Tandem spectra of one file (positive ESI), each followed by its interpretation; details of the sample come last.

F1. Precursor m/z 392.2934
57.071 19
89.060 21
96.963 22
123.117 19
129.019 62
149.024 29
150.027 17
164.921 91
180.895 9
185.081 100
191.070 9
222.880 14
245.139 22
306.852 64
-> Best ion formula, uncertain: C20H43NO4P+. This spectrum alone may not be enough to confirm it. Observed at 3.3 min. Energy setting: 27.5.

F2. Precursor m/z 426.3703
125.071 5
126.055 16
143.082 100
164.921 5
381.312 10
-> Mass differences fit C2H7N to 381.312. Tentative formulas, best first: C24H48N3O3+ (score 0.83, explains 66%). Top candidate: [M+H]+ of C24H47N3O3. Under C24H48N3O3+: fragment formulas: 381.312 C22H41N2O3+, 143.082 C6H11N2O2+, 126.055 C6H8NO2+, 125.071 C6H9N2O+. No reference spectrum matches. Observed at 4.0 min. Energy setting: 27.5.

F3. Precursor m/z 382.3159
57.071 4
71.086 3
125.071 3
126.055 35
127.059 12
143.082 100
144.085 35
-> C22H41N2O3+; most likely C22H40N2O3 as [M+H]+. No structure assigned. What was isolated is the M+1 isotope of that ion. Observed at 4.0 min. Energy setting: 27.5.

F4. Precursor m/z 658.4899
84.082 5
87.045 8 C4H7O2+
87.081 5 C5H11O+
89.060 89
102.092 100
107.071 8 C4H11O3+
123.117 13 C9H15+
128.107 5
133.086 86
149.118 19 C7H17O3+
177.113 19
184.170 4 C11H22NO+
558.402 8 C30H56NO8+
658.490 13 C36H68NO9+ (precursor)
-> Best ion formula, uncertain: C36H68NO9+. This spectrum alone may not be enough to confirm it. The spectrum may be mixed. Observed at 3.0 min. Energy setting: 27.5.

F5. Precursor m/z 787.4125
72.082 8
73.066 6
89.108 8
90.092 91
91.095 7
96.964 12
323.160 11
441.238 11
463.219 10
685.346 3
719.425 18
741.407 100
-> Mass differences fit CH2O2 to 741.407. Small ions: 90.092 C4H12NO+. No confident formula. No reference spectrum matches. Observed at 3.5 min. Energy setting: 27.5.

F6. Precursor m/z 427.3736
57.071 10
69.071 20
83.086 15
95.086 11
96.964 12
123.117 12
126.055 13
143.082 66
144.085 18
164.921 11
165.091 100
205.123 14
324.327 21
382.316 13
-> Small ions: 165.091 C10H13O2+, 143.082 C6H11N2O2+, 126.055 C6H8NO2+, 123.117 C9H15+, 95.086 C7H11+, 83.086 C6H11+. No confident formula. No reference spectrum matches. The spectrum may be mixed. Observed at 4.0 min. Energy setting: 27.5.

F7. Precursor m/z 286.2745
57.071 7 C4H9+
58.066 4
62.061 7 C2H8NO+
71.086 5 C5H11+
72.045 7 C3H6NO+
81.071 3
85.102 4
226.181 5
240.269 5 C16H34N+ (loss of CH2O2)
251.201 9
258.280 100 C16H36NO+ (loss of CO)
268.264 42 C17H34NO+ (loss of H2O)
269.212 5
286.275 60 C17H36NO2+ (precursor)
-> C17H36NO2+; most likely C17H35NO2 as [M+H]+. No structure assigned. Observed at 3.6 min. Energy setting: 27.5.

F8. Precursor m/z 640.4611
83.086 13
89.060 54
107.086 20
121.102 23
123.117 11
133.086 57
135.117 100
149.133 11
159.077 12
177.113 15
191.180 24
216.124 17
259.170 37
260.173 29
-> Small ions: 159.077 C6H11N2O3+, 149.133 C11H17+, 135.117 C10H15+, 133.086 C6H13O3+, 123.117 C9H15+, 121.102 C9H13+, 107.086 C8H11+, 89.060 C4H9O2+. Possible markers: 133.086 (polyethylene glycol unit), 89.060 (polyethylene glycol unit). No confident formula. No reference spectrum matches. Observed at 3.5 min. Energy setting: 27.5.

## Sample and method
Organism or sample type: Homo sapiens
MS platform: Thermo Q Exactive Orbitrap
Sample metadata: material: adipose tissue; clinical group: healthy; extract: acetonitrile phase (polar lipids); sample source: Gluteal WAT; extraction phase: ACN; chromatography: Reversed phase; Thermo Accucore C18 (150 x 2.1mm,2.6um)
Project: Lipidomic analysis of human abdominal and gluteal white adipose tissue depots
